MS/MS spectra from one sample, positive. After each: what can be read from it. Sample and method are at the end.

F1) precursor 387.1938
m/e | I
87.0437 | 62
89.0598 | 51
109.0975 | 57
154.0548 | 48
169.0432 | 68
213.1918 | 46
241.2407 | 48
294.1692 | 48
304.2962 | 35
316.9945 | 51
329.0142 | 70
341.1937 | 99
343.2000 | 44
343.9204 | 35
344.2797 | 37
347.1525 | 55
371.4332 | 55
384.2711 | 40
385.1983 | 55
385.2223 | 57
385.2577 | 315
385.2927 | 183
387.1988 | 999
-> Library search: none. No formula scored well. Low-mass fragments fit 89.0598 C4H9O2+, 87.0437 C4H7O2+. Elutes at 576 s.

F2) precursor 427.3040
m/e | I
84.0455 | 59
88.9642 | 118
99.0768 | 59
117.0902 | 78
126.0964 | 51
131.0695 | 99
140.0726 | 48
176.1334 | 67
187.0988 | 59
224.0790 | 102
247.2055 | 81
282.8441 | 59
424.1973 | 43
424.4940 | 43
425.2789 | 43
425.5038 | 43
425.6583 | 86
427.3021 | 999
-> Best ion formula, uncertain: C22H44NaO6+. This scan alone may not settle the call. Elutes at 560 s.

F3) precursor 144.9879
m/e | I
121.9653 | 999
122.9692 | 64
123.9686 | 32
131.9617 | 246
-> Reads as inorganic or metal-containing ion. Elutes at 607 s.

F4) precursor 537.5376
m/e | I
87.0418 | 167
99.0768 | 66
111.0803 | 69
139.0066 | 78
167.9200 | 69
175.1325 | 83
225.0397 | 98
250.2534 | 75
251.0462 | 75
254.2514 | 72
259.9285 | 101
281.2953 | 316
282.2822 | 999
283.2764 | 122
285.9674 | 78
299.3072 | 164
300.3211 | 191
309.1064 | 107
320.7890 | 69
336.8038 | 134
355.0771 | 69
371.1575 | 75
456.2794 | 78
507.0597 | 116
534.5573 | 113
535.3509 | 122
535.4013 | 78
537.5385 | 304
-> Best ion formula, uncertain: C34H69N2O2+. This scan alone may not settle the call. Some main peaks are unassigned, so the spectrum may be mixed. Elutes at 557 s.

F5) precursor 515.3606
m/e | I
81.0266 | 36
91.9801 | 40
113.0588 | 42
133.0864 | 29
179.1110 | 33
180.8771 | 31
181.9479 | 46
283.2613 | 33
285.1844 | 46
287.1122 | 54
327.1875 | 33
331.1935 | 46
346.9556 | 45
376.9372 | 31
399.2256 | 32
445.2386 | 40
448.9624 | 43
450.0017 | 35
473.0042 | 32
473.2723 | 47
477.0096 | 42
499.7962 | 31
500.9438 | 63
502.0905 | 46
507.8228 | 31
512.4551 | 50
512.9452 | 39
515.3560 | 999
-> Best ion formula, uncertain: C28H51O8+. This scan alone may not settle the call. Elutes at 612 s.

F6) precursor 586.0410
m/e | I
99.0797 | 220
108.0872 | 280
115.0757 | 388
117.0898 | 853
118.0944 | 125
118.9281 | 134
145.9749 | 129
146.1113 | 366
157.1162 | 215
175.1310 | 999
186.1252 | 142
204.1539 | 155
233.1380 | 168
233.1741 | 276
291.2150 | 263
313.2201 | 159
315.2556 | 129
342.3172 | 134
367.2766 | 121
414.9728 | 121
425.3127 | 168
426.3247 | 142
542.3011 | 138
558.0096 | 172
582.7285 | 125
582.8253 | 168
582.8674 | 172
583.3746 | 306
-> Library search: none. No formula scored well. Precursor loses C2H4 to 558.0096. Low-mass fragments fit 115.0757 C6H11O2+. Elutes at 547 s.

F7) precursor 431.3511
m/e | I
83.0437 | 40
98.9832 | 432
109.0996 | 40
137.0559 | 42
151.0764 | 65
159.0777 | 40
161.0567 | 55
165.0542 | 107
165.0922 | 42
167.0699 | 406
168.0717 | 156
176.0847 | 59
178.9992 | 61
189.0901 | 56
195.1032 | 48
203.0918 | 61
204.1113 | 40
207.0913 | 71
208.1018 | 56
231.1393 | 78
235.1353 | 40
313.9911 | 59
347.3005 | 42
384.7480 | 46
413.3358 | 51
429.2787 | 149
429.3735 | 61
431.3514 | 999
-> Best ion formula, uncertain: C28H47O3+. Elutes at 550 s.

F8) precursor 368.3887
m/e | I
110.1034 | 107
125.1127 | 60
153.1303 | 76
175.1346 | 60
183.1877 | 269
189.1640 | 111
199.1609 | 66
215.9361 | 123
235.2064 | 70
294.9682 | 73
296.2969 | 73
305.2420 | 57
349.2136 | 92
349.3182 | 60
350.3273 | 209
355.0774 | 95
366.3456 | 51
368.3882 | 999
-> Best ion formula, uncertain: C24H50NO+. This scan alone may not settle the call. Elutes at 571 s.

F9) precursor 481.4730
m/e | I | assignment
84.0485 | 82 | 
87.0429 | 470 | C4H7O2+
107.0875 | 59 | 
117.0886 | 62 | 
125.0964 | 54 | C8H13O+
145.0882 | 59 | 
162.9146 | 77 | 
203.1171 | 59 | 
226.2153 | 541 | C14H28NO+
228.8869 | 62 | 
243.2094 | 67 | C18H27+
243.2445 | 428 | 
247.1326 | 54 | 
254.2450 | 77 | 
281.2972 | 116 | 
282.2794 | 448 | C18H36NO+
283.1739 | 49 | 
283.2870 | 245 | 
299.3055 | 77 | C18H39N2O+
311.1828 | 79 | 
359.2873 | 84 | 
409.3841 | 49 | 
411.2665 | 54 | 
439.0833 | 57 | 
463.4653 | 67 | 
479.2550 | 84 | 
479.3260 | 131 | 
481.4745 | 999 | precursor
-> Likely formula C30H60N2O2 ([M+H]+, ion C30H61N2O2+). This scan alone may not settle the call. Elutes at 544 s.
Chance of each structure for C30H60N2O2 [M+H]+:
CCCCCCCCCCCCCCCC(=O)NCCNC(=O)CCCCCCCCCCC (in silico) 0.16
other 0.84

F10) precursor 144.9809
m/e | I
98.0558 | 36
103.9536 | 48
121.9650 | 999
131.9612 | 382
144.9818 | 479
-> Reads as inorganic or metal-containing ion. Elutes at 603 s.

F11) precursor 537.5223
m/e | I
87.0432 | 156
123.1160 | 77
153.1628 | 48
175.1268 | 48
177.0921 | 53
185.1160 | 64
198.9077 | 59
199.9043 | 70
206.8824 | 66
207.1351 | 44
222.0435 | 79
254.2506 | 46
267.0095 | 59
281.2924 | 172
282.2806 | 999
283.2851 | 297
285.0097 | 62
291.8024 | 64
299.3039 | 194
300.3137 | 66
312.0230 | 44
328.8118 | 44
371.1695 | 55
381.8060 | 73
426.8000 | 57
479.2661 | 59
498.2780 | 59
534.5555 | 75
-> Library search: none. No formula scored well. Low-mass fragments fit 123.1160 C9H15+, 87.0432 C4H7O2+. Elutes at 563 s.

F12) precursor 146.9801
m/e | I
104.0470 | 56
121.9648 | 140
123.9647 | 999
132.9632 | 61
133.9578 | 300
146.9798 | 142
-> Reads as inorganic or metal-containing ion. Elutes at 590 s.

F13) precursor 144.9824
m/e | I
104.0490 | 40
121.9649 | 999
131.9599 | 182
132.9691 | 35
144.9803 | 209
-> Best ion formula, uncertain: C2H7ClO3P+. This scan alone may not settle the call. Some main peaks are unassigned, so the spectrum may be mixed. Elutes at 591 s.

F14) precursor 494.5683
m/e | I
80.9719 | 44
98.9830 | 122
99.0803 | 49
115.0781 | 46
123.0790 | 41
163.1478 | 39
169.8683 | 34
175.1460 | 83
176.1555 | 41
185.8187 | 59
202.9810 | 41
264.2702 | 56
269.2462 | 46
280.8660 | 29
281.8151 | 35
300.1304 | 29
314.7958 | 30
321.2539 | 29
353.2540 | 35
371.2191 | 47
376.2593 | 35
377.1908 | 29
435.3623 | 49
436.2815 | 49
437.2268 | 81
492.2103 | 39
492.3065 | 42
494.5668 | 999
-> Best ion formula, uncertain: C34H72N+. This scan alone may not settle the call. Elutes at 570 s.

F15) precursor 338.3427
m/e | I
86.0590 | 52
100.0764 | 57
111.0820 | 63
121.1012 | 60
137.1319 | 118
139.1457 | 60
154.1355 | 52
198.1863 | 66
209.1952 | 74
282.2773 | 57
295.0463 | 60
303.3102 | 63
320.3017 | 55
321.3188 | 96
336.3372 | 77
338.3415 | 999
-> Best ion formula, uncertain: C22H44NO+. This scan alone may not settle the call. Elutes at 553 s.

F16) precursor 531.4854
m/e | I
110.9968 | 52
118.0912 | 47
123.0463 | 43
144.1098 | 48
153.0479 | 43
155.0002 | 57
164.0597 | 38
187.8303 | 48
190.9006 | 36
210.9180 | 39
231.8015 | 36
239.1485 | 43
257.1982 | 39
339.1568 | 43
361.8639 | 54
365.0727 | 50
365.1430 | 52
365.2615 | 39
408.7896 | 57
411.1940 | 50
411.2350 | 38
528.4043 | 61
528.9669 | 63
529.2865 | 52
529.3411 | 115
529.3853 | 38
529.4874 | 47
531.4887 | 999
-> The ion is C32H64N2NaO2+. Another ion of the same compound would help confirm this. Elutes at 583 s.

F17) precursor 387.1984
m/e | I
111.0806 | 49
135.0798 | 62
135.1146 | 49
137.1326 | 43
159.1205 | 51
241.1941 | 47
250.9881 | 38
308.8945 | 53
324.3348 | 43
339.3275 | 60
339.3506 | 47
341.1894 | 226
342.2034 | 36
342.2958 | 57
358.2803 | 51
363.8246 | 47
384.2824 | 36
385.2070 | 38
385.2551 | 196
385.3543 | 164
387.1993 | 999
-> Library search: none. No formula scored well. Low-mass fragments fit 137.1326 C10H17+, 111.0806 C7H11O+. Elutes at 564 s.

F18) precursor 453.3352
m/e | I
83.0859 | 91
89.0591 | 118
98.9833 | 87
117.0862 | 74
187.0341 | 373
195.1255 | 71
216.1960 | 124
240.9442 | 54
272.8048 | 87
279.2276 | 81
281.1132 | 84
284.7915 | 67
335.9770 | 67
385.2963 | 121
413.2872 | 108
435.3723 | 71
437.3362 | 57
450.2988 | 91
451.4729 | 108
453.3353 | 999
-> Best ion formula, uncertain: C30H45O3+. This scan alone may not settle the call. Elutes at 552 s.

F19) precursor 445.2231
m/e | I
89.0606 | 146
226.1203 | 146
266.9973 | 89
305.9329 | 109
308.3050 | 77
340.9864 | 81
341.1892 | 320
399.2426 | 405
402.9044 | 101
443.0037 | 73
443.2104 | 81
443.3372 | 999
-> Best ion formula, uncertain: C26H29N4O3+. Elutes at 590 s.

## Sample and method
Mass spectrometer: maXis
Study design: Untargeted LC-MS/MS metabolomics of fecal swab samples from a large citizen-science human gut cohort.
Run type: blank
Title: AmericanGut3K dataset
Repository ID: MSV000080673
